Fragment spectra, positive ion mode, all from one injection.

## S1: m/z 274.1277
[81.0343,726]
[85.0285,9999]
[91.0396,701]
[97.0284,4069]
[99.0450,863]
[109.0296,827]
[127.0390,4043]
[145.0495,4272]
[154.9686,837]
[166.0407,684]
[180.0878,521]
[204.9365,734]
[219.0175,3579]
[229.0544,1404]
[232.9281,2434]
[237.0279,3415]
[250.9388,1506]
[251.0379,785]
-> Tentatively phenylglucoside, OCC1OC(Oc2ccccc2)C(O)C(O)C1O or a related isomer (C12H16O6, [M+NH4]+). tR 75 s.
Possible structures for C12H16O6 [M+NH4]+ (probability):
- phenylglucoside, OCC1OC(Oc2ccccc2)C(O)C(O)C1O: 0.65
- something else: 0.35

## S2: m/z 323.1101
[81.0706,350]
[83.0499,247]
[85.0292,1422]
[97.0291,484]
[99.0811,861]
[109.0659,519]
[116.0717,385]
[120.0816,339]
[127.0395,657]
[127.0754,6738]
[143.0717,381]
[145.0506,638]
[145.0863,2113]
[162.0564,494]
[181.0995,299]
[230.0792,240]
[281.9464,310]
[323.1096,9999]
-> Tentatively Salidroside, OCC1OC(OCCc2ccc(O)cc2)C(O)C(O)C1O or a related isomer (C14H20O7, [M+Na]+). Another ion of the same compound would help confirm this. tR 70 s.

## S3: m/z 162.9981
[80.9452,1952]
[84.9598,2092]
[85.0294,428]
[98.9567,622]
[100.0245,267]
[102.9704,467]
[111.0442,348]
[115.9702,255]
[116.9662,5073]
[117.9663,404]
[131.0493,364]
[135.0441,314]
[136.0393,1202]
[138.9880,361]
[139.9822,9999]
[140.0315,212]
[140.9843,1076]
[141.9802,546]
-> Reads as inorganic or metal-containing ion. tR 67 s.

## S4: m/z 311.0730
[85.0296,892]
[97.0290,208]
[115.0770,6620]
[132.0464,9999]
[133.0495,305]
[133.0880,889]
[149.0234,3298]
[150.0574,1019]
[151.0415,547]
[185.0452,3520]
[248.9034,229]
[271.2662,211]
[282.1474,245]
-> Ion C12H16NaO8+, likely [M+Na]+ of C12H16O8; structure open. Much of the strong signal is not assigned to this ion. tR 67 s.

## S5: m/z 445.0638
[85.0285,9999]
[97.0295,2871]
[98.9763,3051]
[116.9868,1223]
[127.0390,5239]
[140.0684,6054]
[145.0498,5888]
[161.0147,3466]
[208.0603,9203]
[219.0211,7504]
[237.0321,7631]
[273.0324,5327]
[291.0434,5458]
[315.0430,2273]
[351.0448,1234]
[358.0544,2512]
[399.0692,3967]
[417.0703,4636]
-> Losses from the precursor: CO to 417.0703. Fragments with one fitting formula: 127.0390 C6H7O3+, 85.0285 C4H5O2+. tR 83 s.

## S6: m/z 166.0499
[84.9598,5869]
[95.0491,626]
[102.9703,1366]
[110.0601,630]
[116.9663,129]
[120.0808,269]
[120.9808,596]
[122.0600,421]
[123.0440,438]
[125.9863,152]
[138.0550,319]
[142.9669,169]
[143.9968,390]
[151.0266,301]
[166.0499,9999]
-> Likely calcium adduct ion: CaC2H12N3O3+. tR 77 s.

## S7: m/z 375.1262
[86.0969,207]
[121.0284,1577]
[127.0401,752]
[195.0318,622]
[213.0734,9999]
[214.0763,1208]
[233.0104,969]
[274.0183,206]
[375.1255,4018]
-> Ion C14H24NaO10+, likely [M+Na]+ of C14H24O10; structure open. A better scan would help confirm this. tR 79 s.

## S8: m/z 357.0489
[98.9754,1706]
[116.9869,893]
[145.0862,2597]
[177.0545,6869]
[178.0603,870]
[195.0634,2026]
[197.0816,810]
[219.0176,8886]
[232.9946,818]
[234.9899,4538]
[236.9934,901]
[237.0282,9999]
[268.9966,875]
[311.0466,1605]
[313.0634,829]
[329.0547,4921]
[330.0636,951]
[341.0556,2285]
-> Candidate ion formulas, none certain: C12H13N4O7S+ (83% of fragment height). Losses from the precursor: CO to 329.0547. Fragments with one fitting formula: 145.0862 C7H13O3+. tR 73 s.

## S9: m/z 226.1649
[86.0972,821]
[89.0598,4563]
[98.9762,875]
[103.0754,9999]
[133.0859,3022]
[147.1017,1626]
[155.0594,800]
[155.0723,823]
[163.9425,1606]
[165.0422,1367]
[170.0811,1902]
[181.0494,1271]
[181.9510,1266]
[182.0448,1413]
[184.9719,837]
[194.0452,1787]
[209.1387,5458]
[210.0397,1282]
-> Tentatively COCCOCCOCCOCCO (C9H20O5, [M+NH4]+). Likely class: Organooxygen compounds. tR 81 s.
Possible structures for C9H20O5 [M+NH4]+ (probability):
- COCCOCCOCCOCCO: 0.63
- something else: 0.37

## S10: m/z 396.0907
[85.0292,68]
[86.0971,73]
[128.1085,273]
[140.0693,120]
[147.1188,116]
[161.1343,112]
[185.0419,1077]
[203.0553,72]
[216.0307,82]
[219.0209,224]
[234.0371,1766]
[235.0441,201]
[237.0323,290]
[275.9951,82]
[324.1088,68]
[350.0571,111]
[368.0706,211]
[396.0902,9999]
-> Tentative composition C15H19NNaO10+. A better scan would help confirm this. tR 72 s.
Possible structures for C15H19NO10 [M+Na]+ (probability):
- DIMBOA + O-Hex, COc1ccc2c(c1)OC(OC1OC(CO)C(O)C(O)C1O)C(=O)N2O: 0.19
- something else: 0.81

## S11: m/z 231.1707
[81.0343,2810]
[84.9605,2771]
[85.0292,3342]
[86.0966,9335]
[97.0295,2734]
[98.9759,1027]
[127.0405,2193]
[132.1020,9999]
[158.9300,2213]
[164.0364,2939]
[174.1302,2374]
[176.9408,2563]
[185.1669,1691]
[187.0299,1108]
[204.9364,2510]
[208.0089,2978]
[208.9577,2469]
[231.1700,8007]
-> Ion C11H23N2O3+, likely [M+H]+ of C11H22N2O3; structure open. tR 69 s.

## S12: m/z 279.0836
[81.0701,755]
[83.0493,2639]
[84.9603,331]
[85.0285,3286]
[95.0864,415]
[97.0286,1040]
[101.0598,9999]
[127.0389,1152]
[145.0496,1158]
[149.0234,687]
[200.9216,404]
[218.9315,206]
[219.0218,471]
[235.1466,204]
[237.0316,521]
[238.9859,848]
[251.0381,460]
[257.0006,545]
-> Fragments with one fitting formula: 101.0598 C5H9O2+, 85.0285 C4H5O2+, 83.0493 C5H7O+. tR 69 s.

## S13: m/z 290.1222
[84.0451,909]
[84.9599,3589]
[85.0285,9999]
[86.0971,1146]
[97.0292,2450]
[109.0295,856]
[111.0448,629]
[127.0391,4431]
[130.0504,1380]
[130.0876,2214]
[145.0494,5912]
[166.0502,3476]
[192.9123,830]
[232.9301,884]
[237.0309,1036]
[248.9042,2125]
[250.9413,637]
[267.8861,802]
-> Tentatively Arbutin, OCC1OC(Oc2ccc(O)cc2)C(O)C(O)C1O or a related isomer (C12H16O7, [M+NH4]+). Likely class: Organooxygen compounds. tR 76 s.
Possible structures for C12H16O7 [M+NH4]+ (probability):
- Arbutin, OCC1OC(Oc2ccc(O)cc2)C(O)C(O)C1O: 0.46
- Pyrocatechol monoglucoside, OCC1OC(Oc2ccccc2O)C(O)C(O)C1O: 0.07
- 6-(hydroxymethyl)-3-(2-hydroxyphenoxy)oxane-2,4,5-triol, OCC1OC(O)C(Oc2ccccc2O)C(O)C1O: 0.03
- something else: 0.44

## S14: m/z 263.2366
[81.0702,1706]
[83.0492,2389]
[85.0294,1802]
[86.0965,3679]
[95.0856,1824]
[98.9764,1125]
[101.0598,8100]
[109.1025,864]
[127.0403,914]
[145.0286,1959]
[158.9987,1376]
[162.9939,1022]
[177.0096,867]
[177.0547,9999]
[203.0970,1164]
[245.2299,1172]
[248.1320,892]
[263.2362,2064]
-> Fragments with one fitting formula: 95.0856 C7H11+, 83.0492 C5H7O+, 81.0702 C6H9+. tR 67 s.

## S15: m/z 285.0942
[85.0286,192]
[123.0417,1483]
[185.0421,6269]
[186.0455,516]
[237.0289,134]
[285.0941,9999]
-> Tentative composition C11H18NaO7+. tR 71 s.
Possible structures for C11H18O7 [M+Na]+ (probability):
- CC(C)=CC(=O)OC1OC(CO)C(O)C(O)C1O: 0.12
- CC=C(C)C(=O)OC1OC(CO)C(O)C(O)C1O (in silico): 0.05
- something else: 0.83

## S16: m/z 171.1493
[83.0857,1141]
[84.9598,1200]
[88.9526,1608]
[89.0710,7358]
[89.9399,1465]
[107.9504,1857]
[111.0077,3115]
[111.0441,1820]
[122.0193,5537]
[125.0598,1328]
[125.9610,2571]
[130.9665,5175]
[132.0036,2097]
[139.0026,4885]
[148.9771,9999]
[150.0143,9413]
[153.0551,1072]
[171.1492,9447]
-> Tentative composition C9H19N2O+. A better scan would help confirm this. Much of the strong signal is not assigned to this ion. tR 81 s.

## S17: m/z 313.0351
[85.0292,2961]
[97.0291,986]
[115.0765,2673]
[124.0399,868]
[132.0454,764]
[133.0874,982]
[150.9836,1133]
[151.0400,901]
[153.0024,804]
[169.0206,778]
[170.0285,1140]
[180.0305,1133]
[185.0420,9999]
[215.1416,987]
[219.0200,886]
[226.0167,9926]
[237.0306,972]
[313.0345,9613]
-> Ion C11H14NaO7S+, likely [M+Na]+ of C11H14O7S; structure open. tR 75 s.

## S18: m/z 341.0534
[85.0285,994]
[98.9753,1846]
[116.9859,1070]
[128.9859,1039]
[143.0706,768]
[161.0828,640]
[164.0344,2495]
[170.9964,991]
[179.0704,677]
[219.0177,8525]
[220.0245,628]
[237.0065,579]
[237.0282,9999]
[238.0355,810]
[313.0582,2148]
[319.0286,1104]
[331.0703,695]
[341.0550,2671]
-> Losses from the precursor: CO to 313.0582. Fragments with one fitting formula: 143.0706 C7H11O3+, 85.0285 C4H5O2+. tR 69 s.

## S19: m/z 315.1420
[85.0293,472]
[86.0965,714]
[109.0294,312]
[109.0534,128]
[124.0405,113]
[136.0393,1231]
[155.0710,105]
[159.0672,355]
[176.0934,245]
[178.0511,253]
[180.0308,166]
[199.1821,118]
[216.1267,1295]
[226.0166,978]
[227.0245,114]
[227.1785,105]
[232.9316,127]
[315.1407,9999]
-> Fragments with one fitting formula: 86.0965 C5H12N+. Commonly read as 86.0965 (leucine or isoleucine immonium), though other structures fit. tR 81 s.

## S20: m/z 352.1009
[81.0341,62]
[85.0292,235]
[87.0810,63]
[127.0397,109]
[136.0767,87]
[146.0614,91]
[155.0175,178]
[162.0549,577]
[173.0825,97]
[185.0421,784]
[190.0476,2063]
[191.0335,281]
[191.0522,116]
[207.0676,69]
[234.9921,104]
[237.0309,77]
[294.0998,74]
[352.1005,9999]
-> Tentative composition C14H19NNaO8+. tR 74 s.

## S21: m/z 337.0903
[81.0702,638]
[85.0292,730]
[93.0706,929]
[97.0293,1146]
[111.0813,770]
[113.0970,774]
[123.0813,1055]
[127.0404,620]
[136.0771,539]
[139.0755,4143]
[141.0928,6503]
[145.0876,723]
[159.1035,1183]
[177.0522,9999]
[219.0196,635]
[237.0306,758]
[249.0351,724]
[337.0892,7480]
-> Ion C14H18NaO8+, likely [M+Na]+ of C14H18O8; structure open. tR 73 s.

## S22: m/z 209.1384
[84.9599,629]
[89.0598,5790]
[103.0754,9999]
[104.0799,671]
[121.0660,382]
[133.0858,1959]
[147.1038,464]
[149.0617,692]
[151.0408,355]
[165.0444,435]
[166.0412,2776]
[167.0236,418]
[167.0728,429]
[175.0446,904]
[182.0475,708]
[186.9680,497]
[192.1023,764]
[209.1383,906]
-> Tentatively COCCOCCOCCOCCO (C9H20O5, [M+H]+). Likely class: Organooxygen compounds. tR 77 s.
Possible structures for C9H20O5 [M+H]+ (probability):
- COCCOCCOCCOCCO: 0.52
- something else: 0.48

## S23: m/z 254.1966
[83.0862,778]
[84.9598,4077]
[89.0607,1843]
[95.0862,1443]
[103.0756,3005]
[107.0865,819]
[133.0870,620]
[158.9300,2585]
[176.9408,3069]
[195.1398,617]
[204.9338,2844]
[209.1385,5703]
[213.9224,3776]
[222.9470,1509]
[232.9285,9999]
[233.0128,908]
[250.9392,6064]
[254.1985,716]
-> Tentative composition C11H28NO5+. A better scan would help confirm this. Much of the strong signal is not assigned to this ion. tR 79 s.

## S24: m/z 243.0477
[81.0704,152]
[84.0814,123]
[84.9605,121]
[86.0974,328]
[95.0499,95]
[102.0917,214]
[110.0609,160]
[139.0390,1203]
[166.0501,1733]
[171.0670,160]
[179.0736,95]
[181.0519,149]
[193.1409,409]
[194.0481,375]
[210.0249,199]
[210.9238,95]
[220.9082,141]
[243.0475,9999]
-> Unassigned. tR 82 s.

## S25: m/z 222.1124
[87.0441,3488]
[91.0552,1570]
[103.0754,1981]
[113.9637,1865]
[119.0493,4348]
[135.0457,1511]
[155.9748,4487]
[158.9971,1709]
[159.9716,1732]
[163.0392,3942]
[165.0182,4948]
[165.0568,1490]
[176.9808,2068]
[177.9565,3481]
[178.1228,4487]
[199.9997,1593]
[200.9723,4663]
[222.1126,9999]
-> Tentative composition C12H16NO3+. Much of the strong signal is not assigned to this ion. tR 82 s.

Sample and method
Source: Zea mays with Bacillus subtilis
MS platform: Q-Exactive
Preparation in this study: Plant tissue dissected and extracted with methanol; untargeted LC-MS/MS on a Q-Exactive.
Material: corn plant tissue
Treatment: Bacillus subtilis inoculation
Extract: methanol
Dataset: Corn-Bacillus Interaction V
Repository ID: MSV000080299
